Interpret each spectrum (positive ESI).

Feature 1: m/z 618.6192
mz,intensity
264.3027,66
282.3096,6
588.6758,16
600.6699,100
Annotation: Reads as inorganic or metal-containing ion. (p = 0.80). Retention time: 24.9 min.

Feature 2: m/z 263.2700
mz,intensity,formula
104.9924,5,
132.1386,100,C7H18NO+ loss of C7H17NO
146.1543,2,
Annotation: Ion formula probably C14H35N2O2+. (p = 0.74). Retention time: 25.0 min.

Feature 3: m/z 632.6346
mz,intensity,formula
264.2981,47,
278.3040,19,
282.3054,4,
368.4017,4,
602.6729,14,
614.6275,100,C42H80NO+ loss of H2O
615.3802,3,
632.6418,14,precursor
Annotation: Likely the lipid Cer 42:1;O2 (C42H83NO3, [M+H-H2O]+). A better scan would help confirm this. (p = 0.73). Retention time: 25.2 min.

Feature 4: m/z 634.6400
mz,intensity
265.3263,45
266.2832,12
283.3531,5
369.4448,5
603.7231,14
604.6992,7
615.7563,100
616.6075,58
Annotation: Ion formula probably C42H82NO2+. What was isolated is the M+2 isotope of that ion. Retention time: 25.3 min.

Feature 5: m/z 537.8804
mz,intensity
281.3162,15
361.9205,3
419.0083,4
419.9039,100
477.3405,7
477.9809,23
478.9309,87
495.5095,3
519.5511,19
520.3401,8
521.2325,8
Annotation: Reads as inorganic or metal-containing ion. A better scan would help confirm this. (p = 0.77). Retention time: 25.0 min.

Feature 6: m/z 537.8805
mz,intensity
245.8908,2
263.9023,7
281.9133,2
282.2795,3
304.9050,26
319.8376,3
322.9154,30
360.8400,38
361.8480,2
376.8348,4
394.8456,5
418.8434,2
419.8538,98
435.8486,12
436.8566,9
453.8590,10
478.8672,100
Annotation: Reads as inorganic or metal-containing ion. (p = 0.80). Retention time: 25.2 min.

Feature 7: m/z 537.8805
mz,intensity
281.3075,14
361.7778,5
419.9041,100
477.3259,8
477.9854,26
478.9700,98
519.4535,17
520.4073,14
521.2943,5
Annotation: Reads as inorganic or metal-containing ion. A better scan would help confirm this. (p = 0.78). Retention time: 25.2 min.

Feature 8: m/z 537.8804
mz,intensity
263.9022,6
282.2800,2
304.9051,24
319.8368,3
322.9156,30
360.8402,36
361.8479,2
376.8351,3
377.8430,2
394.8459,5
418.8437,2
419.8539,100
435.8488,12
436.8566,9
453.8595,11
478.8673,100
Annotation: Reads as inorganic or metal-containing ion. (p = 0.80). Retention time: 25.0 min.

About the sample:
Mass spectrometer: LTQ Velos ETD
Sample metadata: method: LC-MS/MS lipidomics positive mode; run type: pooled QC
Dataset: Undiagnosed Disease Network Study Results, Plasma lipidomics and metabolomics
